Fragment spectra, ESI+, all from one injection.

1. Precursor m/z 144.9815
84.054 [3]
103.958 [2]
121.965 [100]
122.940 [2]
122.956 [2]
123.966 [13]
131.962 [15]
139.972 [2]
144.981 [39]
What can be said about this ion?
Reads as inorganic or metal-containing ion. Eluted at 670 s.

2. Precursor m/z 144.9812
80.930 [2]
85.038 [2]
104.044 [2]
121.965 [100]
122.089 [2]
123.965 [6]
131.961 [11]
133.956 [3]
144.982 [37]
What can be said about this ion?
Reads as inorganic or metal-containing ion. Eluted at 671 s.

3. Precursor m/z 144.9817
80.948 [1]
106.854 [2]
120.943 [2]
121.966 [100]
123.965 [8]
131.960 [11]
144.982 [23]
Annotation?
Reads as inorganic or metal-containing ion. Eluted at 671 s.

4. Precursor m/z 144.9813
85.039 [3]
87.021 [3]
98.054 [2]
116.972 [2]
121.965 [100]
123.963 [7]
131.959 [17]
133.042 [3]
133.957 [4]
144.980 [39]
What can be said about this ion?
Reads as inorganic or metal-containing ion. Eluted at 672 s.

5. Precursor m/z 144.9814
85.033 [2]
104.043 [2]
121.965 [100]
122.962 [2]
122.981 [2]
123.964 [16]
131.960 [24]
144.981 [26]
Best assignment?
Reads as inorganic or metal-containing ion. Eluted at 672 s.

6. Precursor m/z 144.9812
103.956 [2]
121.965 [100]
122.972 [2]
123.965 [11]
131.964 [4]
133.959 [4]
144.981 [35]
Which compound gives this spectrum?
Reads as inorganic or metal-containing ion. Eluted at 673 s.

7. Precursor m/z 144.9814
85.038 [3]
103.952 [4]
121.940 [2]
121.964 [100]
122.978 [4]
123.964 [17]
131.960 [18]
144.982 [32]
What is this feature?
Reads as inorganic or metal-containing ion. Eluted at 673 s.

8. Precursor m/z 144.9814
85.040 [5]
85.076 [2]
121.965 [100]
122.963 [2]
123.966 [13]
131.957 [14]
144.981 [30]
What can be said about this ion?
Reads as inorganic or metal-containing ion. Eluted at 674 s.

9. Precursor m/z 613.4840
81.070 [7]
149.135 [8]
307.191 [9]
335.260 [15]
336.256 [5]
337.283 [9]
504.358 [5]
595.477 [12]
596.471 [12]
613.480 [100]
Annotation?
Tentative composition C39H65O5+. Eluted at 675 s.

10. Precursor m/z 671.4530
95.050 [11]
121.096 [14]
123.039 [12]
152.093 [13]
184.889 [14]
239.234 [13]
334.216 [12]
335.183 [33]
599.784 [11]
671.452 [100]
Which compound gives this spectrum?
Unknown. Eluted at 676 s.

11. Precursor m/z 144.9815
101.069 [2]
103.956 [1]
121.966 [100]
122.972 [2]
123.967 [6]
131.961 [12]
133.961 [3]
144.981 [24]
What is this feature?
Reads as inorganic or metal-containing ion. Eluted at 676 s.

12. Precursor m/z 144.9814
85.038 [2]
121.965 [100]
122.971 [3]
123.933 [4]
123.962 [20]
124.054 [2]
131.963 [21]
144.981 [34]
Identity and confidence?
Reads as inorganic or metal-containing ion. Eluted at 677 s.

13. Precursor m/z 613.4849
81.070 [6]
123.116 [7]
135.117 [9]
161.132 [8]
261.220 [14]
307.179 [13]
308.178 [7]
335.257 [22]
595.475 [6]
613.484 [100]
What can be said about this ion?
Tentative composition C39H65O5+. Eluted at 677 s.
Peak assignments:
613.484 = C39H65O5+ precursor
595.475 = C39H63O4+ (H2O lost)
335.257 = C21H35O3+
261.220 = C18H29O+
161.132 = C12H17+
135.117 = C10H15+
123.116 = C9H15+
81.070 = C6H9+

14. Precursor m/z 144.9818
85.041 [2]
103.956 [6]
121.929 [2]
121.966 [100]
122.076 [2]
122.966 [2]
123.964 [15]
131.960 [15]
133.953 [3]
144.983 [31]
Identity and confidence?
Reads as inorganic or metal-containing ion. Eluted at 678 s.

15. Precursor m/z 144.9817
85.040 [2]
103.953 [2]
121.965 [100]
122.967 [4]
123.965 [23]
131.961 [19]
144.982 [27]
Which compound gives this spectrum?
Reads as inorganic or metal-containing ion. Eluted at 679 s.

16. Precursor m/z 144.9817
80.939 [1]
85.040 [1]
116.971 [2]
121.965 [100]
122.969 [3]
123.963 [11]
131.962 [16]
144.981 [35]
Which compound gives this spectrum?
Reads as inorganic or metal-containing ion. Eluted at 679 s.

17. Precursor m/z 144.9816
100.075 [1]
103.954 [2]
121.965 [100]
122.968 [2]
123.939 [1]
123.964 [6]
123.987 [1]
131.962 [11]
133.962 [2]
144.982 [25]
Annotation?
Reads as inorganic or metal-containing ion. Eluted at 680 s.

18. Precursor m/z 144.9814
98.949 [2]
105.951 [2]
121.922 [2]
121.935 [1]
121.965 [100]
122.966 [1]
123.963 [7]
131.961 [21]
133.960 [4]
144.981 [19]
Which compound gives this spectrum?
Reads as inorganic or metal-containing ion. Eluted at 681 s.

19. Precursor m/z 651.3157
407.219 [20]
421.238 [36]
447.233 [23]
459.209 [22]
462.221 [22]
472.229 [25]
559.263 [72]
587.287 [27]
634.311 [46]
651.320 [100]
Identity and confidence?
Tentative composition C38H43N4O6+. A better scan would help confirm this. Eluted at 682 s.
Peak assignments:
651.320 = C38H43N4O6+ precursor
472.229 = C33H30NO2+ (C5H13N3O4 lost)
462.221 = C35H28N+ (C3H15N3O6 lost)
447.233 = C32H31O2+

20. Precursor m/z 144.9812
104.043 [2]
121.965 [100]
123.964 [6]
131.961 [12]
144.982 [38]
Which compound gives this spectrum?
Reads as inorganic or metal-containing ion. Eluted at 682 s.

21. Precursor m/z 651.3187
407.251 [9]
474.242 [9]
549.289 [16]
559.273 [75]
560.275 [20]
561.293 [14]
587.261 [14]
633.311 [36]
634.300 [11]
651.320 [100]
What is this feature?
Tentative composition C38H43N4O6+. A better scan would help confirm this. Eluted at 682 s.
Peak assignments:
651.320 = C38H43N4O6+ precursor
587.261 = C36H35N4O4+ (C2H8O2 lost)
559.273 = C35H35N4O3+ (C3H8O3 lost)
474.242 = C33H32NO2+ (C5H11N3O4 lost)
407.251 = C22H35N2O5+

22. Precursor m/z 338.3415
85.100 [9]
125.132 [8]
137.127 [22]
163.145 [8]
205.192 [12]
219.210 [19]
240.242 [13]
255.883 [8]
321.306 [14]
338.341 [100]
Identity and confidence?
Ion formula C22H44NO+; adduct and structure open. A better scan would help confirm this. Eluted at 683 s.

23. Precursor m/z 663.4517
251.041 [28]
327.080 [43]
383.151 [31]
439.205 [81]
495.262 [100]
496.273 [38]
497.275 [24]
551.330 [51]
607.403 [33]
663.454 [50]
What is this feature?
Ion C42H64O4P+, likely [M+H]+ of C42H63O4P; structure open. Eluted at 683 s.

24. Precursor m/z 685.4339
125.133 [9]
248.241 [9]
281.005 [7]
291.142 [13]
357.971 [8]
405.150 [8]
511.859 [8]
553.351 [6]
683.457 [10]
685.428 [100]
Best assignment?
Ion formula C42H63NaO4P+; adduct and structure open. This ion alone may not settle the call. Eluted at 683 s.

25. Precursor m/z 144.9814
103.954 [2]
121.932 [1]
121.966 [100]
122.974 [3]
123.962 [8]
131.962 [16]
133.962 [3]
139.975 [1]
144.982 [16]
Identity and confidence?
Reads as inorganic or metal-containing ion. Eluted at 683 s.

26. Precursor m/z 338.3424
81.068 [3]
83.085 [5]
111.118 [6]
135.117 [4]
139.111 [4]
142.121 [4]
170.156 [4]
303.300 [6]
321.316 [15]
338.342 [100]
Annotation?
Likely the lipid FA 22:1 amide (C22H43NO, [M+H]+). Eluted at 684 s.
Peak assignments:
338.342 = C22H44NO+ precursor
321.316 = C22H41O+ (NH3 lost)
142.121 = C8H16NO+ (C14H28 lost)
139.111 = C9H15O+ (C13H29N lost)
135.117 = C10H15+
83.085 = C6H11+
81.068 = C6H9+

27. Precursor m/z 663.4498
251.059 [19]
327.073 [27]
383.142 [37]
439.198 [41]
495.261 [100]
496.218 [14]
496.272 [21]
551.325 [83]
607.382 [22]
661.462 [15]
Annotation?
Ion C42H64O4P+, likely [M+H]+ of C42H63O4P; structure open. A better scan would help confirm this. Eluted at 684 s.
Peak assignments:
551.325 = C34H48O4P+ (C8H16 lost)
495.261 = C30H40O4P+ (C12H24 lost)
383.142 = C22H24O4P+
Structure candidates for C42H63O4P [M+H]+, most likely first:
Tris(2,4-di-tert-butylphenyl)phosphate, CC(C)(C)c1ccc(OP(=O)(Oc2ccc(C(C)(C)C)cc2C(C)(C)C)Oc2ccc(C(C)(C)C)cc2C(C)(C)C)c(C(C)(C)C)c1, p=0.38
tris(2,6-ditert-butylphenyl) phosphate, CC(C)(C)c1cccc(C(C)(C)C)c1OP(=O)(Oc1c(C(C)(C)C)cccc1C(C)(C)C)Oc1c(C(C)(C)C)cccc1C(C)(C)C, p=0.06
tris(2,5-ditert-butylphenyl) phosphate, CC(C)(C)c1ccc(C(C)(C)C)c(OP(=O)(Oc2cc(C(C)(C)C)ccc2C(C)(C)C)Oc2cc(C(C)(C)C)ccc2C(C)(C)C)c1, p=0.04
tris(2,3-ditert-butylphenyl) phosphate, CC(C)(C)c1cccc(OP(=O)(Oc2cccc(C(C)(C)C)c2C(C)(C)C)Oc2cccc(C(C)(C)C)c2C(C)(C)C)c1C(C)(C)C, p=0.04
none of these, p=0.48

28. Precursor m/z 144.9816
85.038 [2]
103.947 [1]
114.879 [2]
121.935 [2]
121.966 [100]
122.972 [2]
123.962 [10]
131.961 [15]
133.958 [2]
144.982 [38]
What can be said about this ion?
Reads as inorganic or metal-containing ion. Eluted at 684 s.

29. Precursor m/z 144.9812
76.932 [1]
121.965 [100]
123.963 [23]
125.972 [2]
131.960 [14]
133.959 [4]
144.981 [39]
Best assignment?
Reads as inorganic or metal-containing ion. Eluted at 688 s.

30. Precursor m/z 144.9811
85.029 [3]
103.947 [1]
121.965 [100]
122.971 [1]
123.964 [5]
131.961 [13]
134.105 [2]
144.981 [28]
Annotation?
Reads as inorganic or metal-containing ion. Eluted at 689 s.

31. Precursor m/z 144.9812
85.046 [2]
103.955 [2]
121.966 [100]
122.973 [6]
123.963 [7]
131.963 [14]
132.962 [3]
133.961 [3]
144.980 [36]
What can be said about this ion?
Reads as inorganic or metal-containing ion. Eluted at 690 s.

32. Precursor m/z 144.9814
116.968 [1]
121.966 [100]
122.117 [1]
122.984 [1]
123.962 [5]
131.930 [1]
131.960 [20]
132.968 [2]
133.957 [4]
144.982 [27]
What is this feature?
Reads as inorganic or metal-containing ion. Eluted at 691 s.

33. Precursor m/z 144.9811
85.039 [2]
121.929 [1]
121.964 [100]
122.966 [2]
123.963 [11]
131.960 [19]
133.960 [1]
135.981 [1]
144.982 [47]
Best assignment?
Reads as inorganic or metal-containing ion. Eluted at 692 s.

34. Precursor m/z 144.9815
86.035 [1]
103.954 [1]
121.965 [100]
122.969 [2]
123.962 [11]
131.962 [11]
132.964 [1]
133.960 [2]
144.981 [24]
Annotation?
Reads as inorganic or metal-containing ion. Eluted at 694 s.

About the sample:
Sample origin: Citrus medica
Instrument: maXis 4G
Extract: ethanol
Material: leaf
Strain: Citron
Project: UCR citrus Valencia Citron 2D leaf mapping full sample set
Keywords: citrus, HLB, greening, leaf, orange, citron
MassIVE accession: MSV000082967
